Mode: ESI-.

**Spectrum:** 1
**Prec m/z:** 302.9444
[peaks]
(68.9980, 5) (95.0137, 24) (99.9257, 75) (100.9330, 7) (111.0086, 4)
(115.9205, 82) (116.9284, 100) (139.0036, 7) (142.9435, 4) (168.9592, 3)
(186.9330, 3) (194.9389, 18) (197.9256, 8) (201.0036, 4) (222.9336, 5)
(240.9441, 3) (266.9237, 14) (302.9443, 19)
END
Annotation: Reads as inorganic or metal-containing ion. (p = 0.80).

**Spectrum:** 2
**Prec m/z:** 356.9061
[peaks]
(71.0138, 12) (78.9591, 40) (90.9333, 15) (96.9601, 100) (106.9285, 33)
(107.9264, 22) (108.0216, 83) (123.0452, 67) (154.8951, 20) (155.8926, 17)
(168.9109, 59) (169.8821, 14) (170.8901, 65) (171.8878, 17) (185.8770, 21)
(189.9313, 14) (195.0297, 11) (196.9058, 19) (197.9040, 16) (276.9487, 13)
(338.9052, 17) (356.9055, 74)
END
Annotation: Reads as inorganic or metal-containing ion. (p = 0.65).

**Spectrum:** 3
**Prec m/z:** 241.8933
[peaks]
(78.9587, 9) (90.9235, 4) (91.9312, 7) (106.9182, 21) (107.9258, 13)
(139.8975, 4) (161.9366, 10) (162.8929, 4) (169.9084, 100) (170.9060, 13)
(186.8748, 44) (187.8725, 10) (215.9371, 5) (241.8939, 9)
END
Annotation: Reads as inorganic or metal-containing ion. (p = 0.65).

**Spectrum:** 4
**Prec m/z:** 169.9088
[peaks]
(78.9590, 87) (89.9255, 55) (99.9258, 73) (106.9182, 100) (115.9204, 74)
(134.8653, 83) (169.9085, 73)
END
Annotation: Reads as inorganic or metal-containing ion. (p = 0.65).

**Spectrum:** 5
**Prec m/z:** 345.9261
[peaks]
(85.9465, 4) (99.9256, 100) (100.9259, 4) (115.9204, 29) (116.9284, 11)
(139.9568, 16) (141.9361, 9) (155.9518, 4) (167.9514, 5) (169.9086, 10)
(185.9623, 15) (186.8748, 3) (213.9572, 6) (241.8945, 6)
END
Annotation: Reads as inorganic or metal-containing ion. (p = 0.65).

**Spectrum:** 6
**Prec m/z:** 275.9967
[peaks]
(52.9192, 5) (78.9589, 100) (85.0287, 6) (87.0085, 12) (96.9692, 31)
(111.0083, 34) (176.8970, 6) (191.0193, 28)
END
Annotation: Fragments with one fitting formula: 111.0083 C5H3O3-.

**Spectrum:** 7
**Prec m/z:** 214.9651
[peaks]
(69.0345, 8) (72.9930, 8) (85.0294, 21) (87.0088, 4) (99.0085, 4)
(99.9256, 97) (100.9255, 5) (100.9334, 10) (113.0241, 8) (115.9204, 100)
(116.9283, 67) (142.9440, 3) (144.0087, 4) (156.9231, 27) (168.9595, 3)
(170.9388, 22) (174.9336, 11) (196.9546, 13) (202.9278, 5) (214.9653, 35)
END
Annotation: Reads as inorganic or metal-containing ion. (p = 0.80).

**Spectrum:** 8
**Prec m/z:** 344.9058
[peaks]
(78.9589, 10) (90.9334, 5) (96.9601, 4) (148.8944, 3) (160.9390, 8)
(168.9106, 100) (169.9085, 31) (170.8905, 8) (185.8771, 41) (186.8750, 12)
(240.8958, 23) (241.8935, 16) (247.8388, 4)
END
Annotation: Reads as inorganic or metal-containing ion. (p = 0.80).

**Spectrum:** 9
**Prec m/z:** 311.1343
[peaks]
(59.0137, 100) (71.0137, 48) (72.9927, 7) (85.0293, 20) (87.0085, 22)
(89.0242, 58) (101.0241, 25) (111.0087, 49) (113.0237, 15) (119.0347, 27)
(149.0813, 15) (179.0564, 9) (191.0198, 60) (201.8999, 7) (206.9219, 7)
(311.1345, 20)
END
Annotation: C12H23O9-; most likely C12H24O9 as [M-H]-. No structure assigned. (p = 0.85).
Assigned peaks: m/z 311.1345 C12H23O9- (precursor); m/z 179.0564 C6H11O6- (C6H12O3 lost); m/z 149.0813 C6H13O4- (C6H10O5 lost); m/z 119.0347 C4H7O4- (C8H16O5 lost); m/z 113.0237 C5H5O3- (C7H18O6 lost); m/z 111.0087 C5H3O3-; m/z 101.0241 C4H5O3-; m/z 89.0242 C3H5O3-; m/z 87.0085 C3H3O3-; m/z 85.0293 C4H5O2-; m/z 72.9927 C2HO3-; m/z 71.0137 C3H3O2-; m/z 59.0137 C2H3O2-
Chance of each structure for C12H24O9 [M-H]-: CC(O)C(O)C(OC1OC(CO)C(O)C(O)C1O)C(C)O 28%; COCC(O)C(O)C(C)OC1OC(CO)C(O)C(O)C1O 8%; COC(CO)C(OC1OC(CO)C(O)C(O)C1O)C(C)O 8%; CCOC(OC1OC(CO)C(O)C(O)C1O)C(O)C(C)O 6%; something else 50%

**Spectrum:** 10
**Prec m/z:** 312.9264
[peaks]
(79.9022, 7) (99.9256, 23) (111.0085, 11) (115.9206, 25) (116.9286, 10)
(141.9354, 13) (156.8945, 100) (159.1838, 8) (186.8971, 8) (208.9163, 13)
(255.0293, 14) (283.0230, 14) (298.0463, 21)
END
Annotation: Reads as inorganic or metal-containing ion. (p = 0.65).

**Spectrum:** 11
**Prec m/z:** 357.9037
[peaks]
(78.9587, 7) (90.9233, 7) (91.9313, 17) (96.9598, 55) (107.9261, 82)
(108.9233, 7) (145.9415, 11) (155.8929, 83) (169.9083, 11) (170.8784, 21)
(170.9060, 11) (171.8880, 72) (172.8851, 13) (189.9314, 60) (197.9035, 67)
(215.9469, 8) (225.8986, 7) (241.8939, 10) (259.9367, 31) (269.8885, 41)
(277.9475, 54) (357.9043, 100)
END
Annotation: Reads as inorganic or metal-containing ion. (p = 0.65).

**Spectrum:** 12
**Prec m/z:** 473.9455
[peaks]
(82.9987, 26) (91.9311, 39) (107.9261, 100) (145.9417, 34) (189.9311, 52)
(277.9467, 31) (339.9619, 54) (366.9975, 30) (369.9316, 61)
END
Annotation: Reads as inorganic or metal-containing ion. (p = 0.65).

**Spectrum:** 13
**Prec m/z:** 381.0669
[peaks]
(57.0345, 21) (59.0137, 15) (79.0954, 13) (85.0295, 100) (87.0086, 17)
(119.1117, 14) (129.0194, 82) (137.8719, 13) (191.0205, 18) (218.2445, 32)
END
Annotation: Fragments with one fitting formula: 129.0194 C5H5O4-, 87.0086 C3H3O3-, 85.0295 C4H5O2-, 59.0137 C2H3O2-, 57.0345 C3H5O-.

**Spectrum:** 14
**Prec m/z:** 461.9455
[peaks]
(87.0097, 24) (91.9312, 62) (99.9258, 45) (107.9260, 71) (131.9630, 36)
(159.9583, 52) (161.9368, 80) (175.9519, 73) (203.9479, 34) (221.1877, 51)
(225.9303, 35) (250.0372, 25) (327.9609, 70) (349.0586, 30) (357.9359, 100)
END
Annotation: Reads as inorganic or metal-containing ion. (p = 0.65).

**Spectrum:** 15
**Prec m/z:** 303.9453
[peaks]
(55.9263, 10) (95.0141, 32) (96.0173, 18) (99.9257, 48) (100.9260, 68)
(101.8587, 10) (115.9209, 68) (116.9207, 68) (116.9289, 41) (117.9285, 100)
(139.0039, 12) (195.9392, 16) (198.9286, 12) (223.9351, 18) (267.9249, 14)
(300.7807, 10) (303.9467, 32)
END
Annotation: Reads as inorganic or metal-containing ion. (p = 0.65).

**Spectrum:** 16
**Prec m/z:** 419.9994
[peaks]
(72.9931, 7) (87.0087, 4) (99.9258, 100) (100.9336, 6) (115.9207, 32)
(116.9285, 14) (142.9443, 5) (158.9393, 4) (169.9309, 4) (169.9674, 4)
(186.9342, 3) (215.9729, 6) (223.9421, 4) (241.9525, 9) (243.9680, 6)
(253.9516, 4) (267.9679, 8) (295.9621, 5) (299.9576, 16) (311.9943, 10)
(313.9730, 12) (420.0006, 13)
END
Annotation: Reads as inorganic or metal-containing ion. (p = 0.65).

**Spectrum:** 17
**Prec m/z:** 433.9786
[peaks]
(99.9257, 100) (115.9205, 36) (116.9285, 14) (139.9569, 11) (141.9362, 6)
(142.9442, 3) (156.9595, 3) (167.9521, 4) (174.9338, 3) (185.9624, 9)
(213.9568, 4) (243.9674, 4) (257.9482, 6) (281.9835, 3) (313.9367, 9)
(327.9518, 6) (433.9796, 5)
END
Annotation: Reads as inorganic or metal-containing ion. (p = 0.65).

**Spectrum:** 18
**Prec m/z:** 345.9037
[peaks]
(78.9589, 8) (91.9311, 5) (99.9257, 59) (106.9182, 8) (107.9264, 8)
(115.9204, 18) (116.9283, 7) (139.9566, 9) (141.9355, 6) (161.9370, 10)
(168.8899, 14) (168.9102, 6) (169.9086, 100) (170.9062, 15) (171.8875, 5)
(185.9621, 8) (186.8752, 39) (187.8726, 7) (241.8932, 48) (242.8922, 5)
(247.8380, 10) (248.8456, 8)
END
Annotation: Reads as inorganic or metal-containing ion. (p = 0.65).

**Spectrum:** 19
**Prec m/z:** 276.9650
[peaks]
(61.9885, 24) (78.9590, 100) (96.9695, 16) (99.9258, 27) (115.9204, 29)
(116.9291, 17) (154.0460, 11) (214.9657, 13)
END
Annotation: Reads as inorganic or metal-containing ion. (p = 0.65).

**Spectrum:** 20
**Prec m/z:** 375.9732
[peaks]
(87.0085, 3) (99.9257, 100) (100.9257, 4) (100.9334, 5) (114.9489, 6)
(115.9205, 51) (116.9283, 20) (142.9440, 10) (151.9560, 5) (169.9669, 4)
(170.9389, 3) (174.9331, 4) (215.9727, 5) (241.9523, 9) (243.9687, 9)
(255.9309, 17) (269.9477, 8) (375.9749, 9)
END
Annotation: Reads as inorganic or metal-containing ion. (p = 0.65).

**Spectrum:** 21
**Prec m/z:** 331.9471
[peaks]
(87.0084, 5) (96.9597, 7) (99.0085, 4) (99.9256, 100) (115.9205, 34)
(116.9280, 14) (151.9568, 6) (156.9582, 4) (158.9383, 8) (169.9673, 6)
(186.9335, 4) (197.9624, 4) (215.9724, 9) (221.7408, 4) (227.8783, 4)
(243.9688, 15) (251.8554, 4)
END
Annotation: Reads as inorganic or metal-containing ion. (p = 0.65).

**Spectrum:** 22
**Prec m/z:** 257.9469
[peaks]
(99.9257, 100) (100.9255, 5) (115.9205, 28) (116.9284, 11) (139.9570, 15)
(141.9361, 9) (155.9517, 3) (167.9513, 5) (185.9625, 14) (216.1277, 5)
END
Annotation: Reads as inorganic or metal-containing ion. (p = 0.65).
